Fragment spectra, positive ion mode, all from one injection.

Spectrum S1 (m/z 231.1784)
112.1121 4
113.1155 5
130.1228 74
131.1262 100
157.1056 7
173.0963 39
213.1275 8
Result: Ion formula C12H24NO3+; adduct and structure open. What was isolated is the M+1 isotope of that ion. It comes off at 481 s.

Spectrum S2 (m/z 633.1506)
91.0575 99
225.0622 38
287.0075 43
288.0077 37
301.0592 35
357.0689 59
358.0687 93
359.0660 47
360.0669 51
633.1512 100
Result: No confident formula. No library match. It comes off at 698 s.

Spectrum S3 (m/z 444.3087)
83.0857 19 C6H11+
89.0598 16 C4H9O2+
101.0961 22 C6H13O+
121.0648 15 C8H9O+
133.0860 12 C6H13O3+
143.0105 13 C2H8O5P+
199.0730 100 C6H16O5P+
299.1620 73 C12H28O6P+
315.1805 21
399.2509 38 C18H40O7P+ (C2H7N lost)
Result: Best ion formula, uncertain: C20H47NO7P+. Confidence 0.85. It comes off at 630 s.

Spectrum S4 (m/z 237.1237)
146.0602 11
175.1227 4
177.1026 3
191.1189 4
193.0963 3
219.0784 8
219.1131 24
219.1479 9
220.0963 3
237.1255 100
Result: Losses from the precursor: H2O to 219.1131, CH2O2 to 191.1189, C2H4O2 to 177.1026, C3H9NO2 to 146.0602. No confident formula. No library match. It comes off at 41 s.

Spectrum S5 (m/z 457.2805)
105.0699 13 C8H9+
133.0648 18 C9H9O+
134.0728 8
135.0805 97 C9H11O+
151.0756 13 C9H11O2+
165.0370 33 C9H9OS+
167.0527 10 C9H11OS+
179.0526 12 C10H11OS+
277.1623 40 C17H25OS+
295.1729 100 C17H27O2S+
Result: Ion C25H45O3S2+, likely [M+H]+ of C25H44O3S2; structure open. Confidence 0.80. It comes off at 654 s.

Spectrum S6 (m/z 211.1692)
81.0701 55 C6H9+
83.0857 33 C6H11+
95.0856 100 C7H11+
105.0336 43
109.1013 57 C8H13+
119.0856 31
133.1013 38 C10H13+ (C3H10O2 lost)
149.0599 72
175.1483 55 C13H19+ (2 H2O lost)
193.1589 24 C13H21O+ (H2O lost)
Result: Ion C13H23O2+, likely [M+H]+ of C13H22O2; structure open. Confidence 0.83. It comes off at 498 s.

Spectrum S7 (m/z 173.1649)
81.0701 6 C6H9+ (C3H12N2O lost)
95.0856 15 C7H11+ (C2H10N2O lost)
117.1023 100 C5H13N2O+ (C4H8 lost)
173.1650 85 precursor
Result: Ion C9H21N2O+, likely [M+H]+ of C9H20N2O; structure open. Confidence 0.88. It comes off at 396 s.

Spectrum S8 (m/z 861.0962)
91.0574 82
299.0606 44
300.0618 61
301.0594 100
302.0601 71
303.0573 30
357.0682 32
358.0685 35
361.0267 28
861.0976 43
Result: No confident formula. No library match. It comes off at 775 s.

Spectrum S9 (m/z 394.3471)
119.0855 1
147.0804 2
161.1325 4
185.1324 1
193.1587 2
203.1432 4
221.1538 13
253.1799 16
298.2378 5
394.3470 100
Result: Small ions: 161.1325 C12H17+, 119.0855 C9H11+. No confident formula. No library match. It comes off at 618 s.

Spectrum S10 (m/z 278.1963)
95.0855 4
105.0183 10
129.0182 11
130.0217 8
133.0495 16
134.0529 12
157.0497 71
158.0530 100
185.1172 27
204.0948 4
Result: Ion C13H28NO5+, likely [M+NH4]+ of C13H24O5; structure open. Some main peaks are unassigned, so the spectrum may be mixed. It comes off at 417 s.

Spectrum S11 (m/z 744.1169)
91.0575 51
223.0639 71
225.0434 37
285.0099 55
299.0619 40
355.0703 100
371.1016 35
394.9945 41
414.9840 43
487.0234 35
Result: No confident formula. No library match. It comes off at 672 s.

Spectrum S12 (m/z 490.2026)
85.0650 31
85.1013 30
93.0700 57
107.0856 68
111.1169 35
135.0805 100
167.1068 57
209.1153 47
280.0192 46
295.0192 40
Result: Small ions: 135.0805 C9H11O+, 111.1169 C8H15+, 107.0856 C8H11+, 93.0700 C7H9+, 85.1013 C6H13+, 85.0650 C5H9O+. No confident formula. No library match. It comes off at 679 s.

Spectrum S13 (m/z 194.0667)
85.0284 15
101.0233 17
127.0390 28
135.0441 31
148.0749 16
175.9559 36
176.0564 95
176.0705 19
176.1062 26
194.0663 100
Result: Ion C6H12NO6+, likely [M+H]+ of C6H11NO6; structure open. It comes off at 54 s.

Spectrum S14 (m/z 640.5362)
85.1014 14 C6H13+
87.0443 6 C4H7O2+
89.0598 100
97.1010 9 C7H13+
133.0860 51
177.1124 15
283.2633 16 C18H35O2+
341.3418 7 C22H45O2+
371.2282 7 C16H35O9+
623.5110 7 C34H71O9+ (NH3 lost)
Result: Tentatively CCCCCCCCCCCCCCCCCCOCCOCCOCCOCCOCCOCCOCCOCCO or a related isomer (C34H70O9, [M+NH4]+). Likely class: Organooxygen compounds. Confidence 0.62. It comes off at 765 s.
Chance of each structure for C34H70O9 [M+NH4]+: CCCCCCCCCCCCCCCCCCOCCOCCOCCOCCOCCOCCOCCOCCO 0.62; none of these 0.38

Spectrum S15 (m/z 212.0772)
120.0476 20
171.0141 9
176.0559 40 C6H10NO5+ (2 H2O lost)
194.0664 100 C6H12NO6+ (H2O lost)
Result: Best ion formula, uncertain: C6H14NO7+. Another ion of the same compound would help confirm this. Confidence 0.55. It comes off at 54 s.

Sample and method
Source given for the study: environmental samples
Acquired on: Q Exactive
Study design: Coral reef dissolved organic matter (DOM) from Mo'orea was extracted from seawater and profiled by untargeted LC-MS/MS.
Material: seawater DOM (PPL extract)
Setting: coral reef, Mo'orea
Method: Q Exactive LC-MS/MS, PPL extract
Project: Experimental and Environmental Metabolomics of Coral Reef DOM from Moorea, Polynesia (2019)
